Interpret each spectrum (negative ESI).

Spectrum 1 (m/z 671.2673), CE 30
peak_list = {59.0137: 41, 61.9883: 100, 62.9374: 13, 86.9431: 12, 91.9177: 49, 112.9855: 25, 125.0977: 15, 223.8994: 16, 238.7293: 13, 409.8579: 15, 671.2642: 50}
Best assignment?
By mass alone: 125.0977 C8H13O-, 59.0137 C2H3O2-. No formula scored well. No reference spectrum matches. tR 313 s.

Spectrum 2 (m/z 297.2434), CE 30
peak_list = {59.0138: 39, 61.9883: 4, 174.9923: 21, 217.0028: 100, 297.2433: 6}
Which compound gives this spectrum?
Best ion formula, uncertain: C18H33O3-. Another ion of the same compound would help confirm this. Much of the strong signal is not assigned to this ion. tR 369 s.

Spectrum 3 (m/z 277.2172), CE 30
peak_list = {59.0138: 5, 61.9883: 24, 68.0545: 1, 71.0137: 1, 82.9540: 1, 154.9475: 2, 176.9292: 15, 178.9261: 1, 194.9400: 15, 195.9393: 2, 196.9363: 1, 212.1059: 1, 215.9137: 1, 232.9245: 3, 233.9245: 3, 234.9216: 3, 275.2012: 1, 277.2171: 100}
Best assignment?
Best ion formula, uncertain: C18H29O2-. The call may need more than this one scan. tR 122 s.

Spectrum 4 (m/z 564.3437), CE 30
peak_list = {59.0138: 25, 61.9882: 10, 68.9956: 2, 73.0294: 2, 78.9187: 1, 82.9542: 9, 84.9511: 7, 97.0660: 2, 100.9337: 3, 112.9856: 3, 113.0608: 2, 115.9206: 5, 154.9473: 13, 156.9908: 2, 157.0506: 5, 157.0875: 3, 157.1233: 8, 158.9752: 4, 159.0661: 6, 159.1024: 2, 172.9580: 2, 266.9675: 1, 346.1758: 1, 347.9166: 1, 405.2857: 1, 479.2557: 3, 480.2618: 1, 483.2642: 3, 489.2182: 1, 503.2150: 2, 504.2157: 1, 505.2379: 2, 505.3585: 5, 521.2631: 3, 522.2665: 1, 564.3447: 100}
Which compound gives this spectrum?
By mass alone: 159.1024 C8H15O3-, 159.0661 C7H11O4-, 157.1233 C9H17O2-, 157.0875 C8H13O3-, 157.0506 C7H9O4-, 113.0608 C6H9O2-, 97.0660 C6H9O-, 73.0294 C3H5O2-, 59.0138 C2H3O2-. No formula scored well. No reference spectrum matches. tR 540 s.

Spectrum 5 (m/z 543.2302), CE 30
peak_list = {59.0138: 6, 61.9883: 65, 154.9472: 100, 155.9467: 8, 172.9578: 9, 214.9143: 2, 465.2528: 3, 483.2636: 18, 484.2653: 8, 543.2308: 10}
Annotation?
By mass alone: 59.0138 C2H3O2-. Tentative formulas, best first: C25H40N2O7PS- 0.10. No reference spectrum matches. The spectrum may be mixed. tR 527 s.

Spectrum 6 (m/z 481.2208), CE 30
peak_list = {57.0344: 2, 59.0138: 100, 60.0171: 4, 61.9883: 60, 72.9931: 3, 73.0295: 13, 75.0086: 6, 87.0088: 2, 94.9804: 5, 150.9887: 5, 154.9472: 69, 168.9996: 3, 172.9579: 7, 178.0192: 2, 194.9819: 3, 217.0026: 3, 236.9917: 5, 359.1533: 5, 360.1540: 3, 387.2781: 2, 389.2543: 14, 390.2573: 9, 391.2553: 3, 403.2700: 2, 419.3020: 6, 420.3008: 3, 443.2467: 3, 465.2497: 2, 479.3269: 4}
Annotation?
By mass alone: 75.0086 C2H3O3-, 73.0295 C3H5O2-, 59.0138 C2H3O2-. No formula scored well. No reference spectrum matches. tR 509 s.

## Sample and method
Organism: Homo sapiens
MS platform: Thermo Q Exactive Orbitrap
Sample: clinical group: treatment-resistant depression; material: blood serum; chromatography: Reversed phase; ACQUITY UPLC BEH C18 (50 x 2.1 mm, 1.7 µm); sample source: Blood serum; treatment: D
Study: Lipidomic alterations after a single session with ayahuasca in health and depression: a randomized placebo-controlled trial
